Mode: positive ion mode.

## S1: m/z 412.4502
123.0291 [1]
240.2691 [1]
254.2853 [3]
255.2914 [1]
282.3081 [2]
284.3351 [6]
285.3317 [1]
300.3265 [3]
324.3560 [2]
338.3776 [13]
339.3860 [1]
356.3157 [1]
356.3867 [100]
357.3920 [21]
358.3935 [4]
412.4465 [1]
Ion formula C27H58NO+; adduct and structure open. This scan alone may not settle the call. Retention 652 s.

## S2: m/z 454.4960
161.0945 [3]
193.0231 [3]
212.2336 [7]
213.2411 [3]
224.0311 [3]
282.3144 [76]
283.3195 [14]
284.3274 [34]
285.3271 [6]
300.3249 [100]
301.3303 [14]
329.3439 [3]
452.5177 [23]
Tentative composition C30H64NO+. This scan alone may not settle the call. Retention 641 s.

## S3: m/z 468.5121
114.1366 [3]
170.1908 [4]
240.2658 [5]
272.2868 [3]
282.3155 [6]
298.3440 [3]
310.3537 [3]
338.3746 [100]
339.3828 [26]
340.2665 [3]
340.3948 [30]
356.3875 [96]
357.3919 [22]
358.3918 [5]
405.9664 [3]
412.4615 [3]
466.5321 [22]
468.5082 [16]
Tentative composition C31H66NO+. Retention 635 s.

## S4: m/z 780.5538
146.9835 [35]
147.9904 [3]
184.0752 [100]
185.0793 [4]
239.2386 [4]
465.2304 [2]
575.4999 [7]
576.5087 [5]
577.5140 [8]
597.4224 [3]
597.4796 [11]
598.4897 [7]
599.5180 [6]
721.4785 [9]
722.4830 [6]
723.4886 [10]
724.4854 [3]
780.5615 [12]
Tentative composition C42H80NNaO8P+. Likely class: Glycerophospholipids. Retention 636 s.
Peak assignments: 780.5615 = C42H80NNaO8P+ (precursor); 721.4785 = C39H71NaO8P+ (C3H9N lost); 146.9835 = C2H5NaO4P+

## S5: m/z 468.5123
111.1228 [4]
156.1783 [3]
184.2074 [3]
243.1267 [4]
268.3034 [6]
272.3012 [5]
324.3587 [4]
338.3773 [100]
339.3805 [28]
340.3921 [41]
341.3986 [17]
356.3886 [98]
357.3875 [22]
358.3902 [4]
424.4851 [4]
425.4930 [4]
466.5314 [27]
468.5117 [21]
Tentative composition C31H66NO+. Retention 637 s.
Peak assignments: 468.5117 = C31H66NO+ (precursor); 356.3886 = C23H50NO+; 338.3773 = C23H48N+; 268.3034 = C18H38N+

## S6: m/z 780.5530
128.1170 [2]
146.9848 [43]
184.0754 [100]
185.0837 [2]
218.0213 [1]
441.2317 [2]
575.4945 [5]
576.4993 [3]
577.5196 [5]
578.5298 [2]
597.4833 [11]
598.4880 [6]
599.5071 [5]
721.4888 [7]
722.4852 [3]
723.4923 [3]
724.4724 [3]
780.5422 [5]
Tentative composition C42H80NNaO8P+. Likely class: Glycerophospholipids. Retention 637 s.
Peak assignments: 146.9848 = C4H4O4P+

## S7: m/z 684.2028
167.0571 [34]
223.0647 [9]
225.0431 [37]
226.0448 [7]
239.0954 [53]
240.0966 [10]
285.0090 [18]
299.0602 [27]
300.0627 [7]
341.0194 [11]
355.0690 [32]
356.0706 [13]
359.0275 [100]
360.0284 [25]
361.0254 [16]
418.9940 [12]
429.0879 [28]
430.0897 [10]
Likely siloxane background ion. Retention 642 s.

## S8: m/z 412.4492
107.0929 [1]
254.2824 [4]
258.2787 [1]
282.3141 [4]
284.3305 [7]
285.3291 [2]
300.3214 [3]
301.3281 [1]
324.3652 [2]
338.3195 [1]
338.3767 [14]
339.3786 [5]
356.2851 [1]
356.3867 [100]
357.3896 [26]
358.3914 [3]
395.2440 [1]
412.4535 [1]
Tentative composition C27H58NO+. This scan alone may not settle the call. Retention 650 s.

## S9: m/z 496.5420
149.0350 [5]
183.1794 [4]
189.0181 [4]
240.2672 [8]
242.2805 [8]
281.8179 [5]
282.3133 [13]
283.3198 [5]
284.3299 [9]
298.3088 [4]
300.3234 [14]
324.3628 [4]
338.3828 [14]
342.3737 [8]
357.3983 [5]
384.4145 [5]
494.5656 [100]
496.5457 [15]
Tentative composition C33H70NO+. This scan alone may not settle the call. Much of the strong signal is not assigned to this ion. Retention 649 s.

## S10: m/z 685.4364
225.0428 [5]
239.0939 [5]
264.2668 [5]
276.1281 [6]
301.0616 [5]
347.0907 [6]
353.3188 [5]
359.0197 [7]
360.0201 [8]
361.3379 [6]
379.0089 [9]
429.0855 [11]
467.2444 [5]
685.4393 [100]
Likely siloxane background ion. This scan alone may not settle the call. Retention 655 s.

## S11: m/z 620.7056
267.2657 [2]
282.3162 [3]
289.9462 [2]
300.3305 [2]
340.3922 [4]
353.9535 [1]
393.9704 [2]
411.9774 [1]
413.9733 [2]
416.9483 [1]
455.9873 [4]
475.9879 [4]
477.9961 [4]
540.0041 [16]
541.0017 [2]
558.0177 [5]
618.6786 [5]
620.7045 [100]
Likely inorganic or metal-containing ion. This scan alone may not settle the call. Retention 652 s.

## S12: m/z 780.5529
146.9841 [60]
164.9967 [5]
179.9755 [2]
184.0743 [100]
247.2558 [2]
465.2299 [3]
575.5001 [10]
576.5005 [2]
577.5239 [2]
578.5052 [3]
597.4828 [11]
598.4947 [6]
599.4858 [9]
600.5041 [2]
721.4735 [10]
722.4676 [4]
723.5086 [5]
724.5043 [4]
Tentative composition C42H80NNaO8P+. Retention 634 s.
Peak assignments: 146.9841 = C4H4O4P+

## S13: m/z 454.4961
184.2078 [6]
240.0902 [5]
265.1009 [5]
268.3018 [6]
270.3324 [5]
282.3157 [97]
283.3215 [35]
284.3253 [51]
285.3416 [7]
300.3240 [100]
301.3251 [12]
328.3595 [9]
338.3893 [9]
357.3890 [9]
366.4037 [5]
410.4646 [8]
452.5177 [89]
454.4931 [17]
Tentative composition C30H64NO+. This scan alone may not settle the call. Retention 638 s.

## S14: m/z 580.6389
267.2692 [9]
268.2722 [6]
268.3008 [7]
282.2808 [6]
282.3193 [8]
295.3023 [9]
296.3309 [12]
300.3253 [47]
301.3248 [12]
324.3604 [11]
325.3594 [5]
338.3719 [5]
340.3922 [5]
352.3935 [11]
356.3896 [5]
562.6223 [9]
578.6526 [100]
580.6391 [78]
Tentative composition C39H82NO+. This scan alone may not settle the call. Retention 654 s.

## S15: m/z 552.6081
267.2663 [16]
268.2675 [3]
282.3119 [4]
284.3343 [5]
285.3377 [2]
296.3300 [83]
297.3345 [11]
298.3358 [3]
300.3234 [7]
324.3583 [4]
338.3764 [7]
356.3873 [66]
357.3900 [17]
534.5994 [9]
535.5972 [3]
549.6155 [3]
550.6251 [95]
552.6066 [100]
Tentative composition C37H78NO+. Retention 643 s.

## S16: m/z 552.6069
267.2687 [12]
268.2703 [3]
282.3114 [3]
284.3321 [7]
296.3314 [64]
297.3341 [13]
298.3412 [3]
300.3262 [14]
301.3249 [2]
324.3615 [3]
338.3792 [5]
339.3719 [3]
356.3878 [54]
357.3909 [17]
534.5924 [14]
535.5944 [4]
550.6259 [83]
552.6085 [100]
Tentative composition C37H78NO+. Retention 643 s.
Peak assignments: 552.6085 = C37H78NO+ (precursor); 356.3878 = C23H50NO+; 338.3792 = C23H48N+; 300.3262 = C19H42NO+; 296.3314 = C20H42N+; 284.3321 = C19H42N+; 267.2687 = C18H35O+

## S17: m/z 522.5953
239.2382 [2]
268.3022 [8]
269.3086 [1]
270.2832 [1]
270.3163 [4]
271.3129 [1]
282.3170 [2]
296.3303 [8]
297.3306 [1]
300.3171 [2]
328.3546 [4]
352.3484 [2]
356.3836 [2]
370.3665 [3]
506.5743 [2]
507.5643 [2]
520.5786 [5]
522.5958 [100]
Tentative composition C36H76N+. Retention 643 s.

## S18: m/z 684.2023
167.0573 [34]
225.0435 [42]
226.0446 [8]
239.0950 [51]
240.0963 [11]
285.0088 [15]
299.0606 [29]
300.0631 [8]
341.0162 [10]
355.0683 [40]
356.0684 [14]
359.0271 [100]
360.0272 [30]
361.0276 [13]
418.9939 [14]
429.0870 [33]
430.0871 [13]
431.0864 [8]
Likely siloxane background ion. Retention 641 s.

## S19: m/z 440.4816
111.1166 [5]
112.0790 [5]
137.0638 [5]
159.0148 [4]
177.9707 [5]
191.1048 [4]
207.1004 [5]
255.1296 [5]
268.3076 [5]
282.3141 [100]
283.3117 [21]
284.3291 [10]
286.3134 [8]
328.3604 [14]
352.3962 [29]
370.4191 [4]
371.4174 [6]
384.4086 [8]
Tentative composition C29H62NO+. Retention 638 s.

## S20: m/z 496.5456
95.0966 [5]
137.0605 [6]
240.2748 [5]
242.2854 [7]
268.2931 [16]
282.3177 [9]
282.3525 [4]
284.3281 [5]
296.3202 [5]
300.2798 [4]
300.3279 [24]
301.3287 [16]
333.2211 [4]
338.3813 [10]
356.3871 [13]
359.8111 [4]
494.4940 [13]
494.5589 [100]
Ion formula C33H70NO+; adduct and structure open. This scan alone may not settle the call. Much of the strong signal is not assigned to this ion. Retention 652 s.

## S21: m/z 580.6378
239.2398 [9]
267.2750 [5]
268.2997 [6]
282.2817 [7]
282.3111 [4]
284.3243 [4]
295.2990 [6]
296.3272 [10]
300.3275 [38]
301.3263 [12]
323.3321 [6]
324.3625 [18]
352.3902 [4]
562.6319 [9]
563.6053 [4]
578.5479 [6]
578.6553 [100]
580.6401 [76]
Tentative composition C39H82NO+. This scan alone may not settle the call. Retention 653 s.

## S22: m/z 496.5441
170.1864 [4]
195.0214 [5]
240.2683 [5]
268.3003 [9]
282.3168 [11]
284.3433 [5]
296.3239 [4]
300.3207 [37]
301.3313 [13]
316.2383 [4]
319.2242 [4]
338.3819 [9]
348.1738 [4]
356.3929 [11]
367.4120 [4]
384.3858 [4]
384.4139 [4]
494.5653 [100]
Tentative composition C33H70NO+. Much of the strong signal is not assigned to this ion. Retention 656 s.

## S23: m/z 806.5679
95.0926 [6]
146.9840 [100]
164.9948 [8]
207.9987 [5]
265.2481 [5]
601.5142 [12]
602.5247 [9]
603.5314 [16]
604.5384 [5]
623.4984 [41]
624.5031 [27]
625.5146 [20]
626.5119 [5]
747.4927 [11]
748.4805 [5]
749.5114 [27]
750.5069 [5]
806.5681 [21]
Tentative composition C44H82NNaO8P+. Likely class: Glycerophospholipids. Retention 633 s.
Peak assignments: 806.5681 = C44H82NNaO8P+ (precursor); 750.5069 = C40H74NNaO8P+ (C4H8 lost); 749.5114 = C41H75NaO8P+ (C3H7N lost); 747.4927 = C41H73NaO8P+ (C3H9N lost); 207.9987 = C3H8NNaO6P+; 146.9840 = C4H4O4P+

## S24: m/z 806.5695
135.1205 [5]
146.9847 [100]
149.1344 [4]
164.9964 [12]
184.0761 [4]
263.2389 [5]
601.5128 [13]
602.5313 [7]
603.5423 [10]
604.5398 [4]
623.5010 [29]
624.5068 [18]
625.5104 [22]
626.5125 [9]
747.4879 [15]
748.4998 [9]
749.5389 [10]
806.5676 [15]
Tentatively the lipid PC 38:6 (C46H80NO8P, [M+H]+). Retention 634 s.
Peak assignments: 806.5676 = C46H81NO8P+ (precursor); 749.5389 = C43H76NO7P+•; 748.4998 = C42H71NO8P+ (C4H10 lost); 263.2389 = C18H31O+; 184.0761 = C12H10NO+; 164.9964 = C4H6O5P+; 146.9847 = C4H4O4P+

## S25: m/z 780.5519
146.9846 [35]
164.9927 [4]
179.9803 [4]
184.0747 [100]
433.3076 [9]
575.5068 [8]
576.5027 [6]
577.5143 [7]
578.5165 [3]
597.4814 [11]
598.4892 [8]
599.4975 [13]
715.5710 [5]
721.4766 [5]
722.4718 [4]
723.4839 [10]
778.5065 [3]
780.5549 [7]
Tentative composition C42H80NNaO8P+. Likely class: Glycerophospholipids. Retention 649 s.
Peak assignments: 780.5549 = C42H80NNaO8P+ (precursor); 723.4839 = C38H71NNaO8P+•; 721.4766 = C39H71NaO8P+ (C3H9N lost); 715.5710 = C41H80O7P+ (CNNaO lost); 164.9927 = C2H7NaO5P+; 146.9846 = C4H4O4P+

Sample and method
Mass spectrometer: impact
Run type: blank
Dataset: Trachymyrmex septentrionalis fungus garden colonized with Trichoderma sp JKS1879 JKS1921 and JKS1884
